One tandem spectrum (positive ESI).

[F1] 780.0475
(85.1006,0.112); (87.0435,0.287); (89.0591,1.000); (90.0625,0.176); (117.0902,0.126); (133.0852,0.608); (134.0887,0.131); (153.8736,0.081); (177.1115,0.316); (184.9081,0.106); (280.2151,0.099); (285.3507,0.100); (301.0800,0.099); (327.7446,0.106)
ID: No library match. No formula scored well. The spectrum may be mixed. RT = 2.1 min Collision energy 35.

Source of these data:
Organism or sample type: Homo sapiens
Instrument: Obitrap ID-X Tribrid
Study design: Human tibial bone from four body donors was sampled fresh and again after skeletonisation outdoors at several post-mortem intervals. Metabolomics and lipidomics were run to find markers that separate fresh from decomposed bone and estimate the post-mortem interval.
Time: 219 days post-mortem
Clinical group: deceased body donor
Method: HILIC, positive ESI, metabolomics
Decomposition stage: Skeletonised
Material: tibial bone
Title: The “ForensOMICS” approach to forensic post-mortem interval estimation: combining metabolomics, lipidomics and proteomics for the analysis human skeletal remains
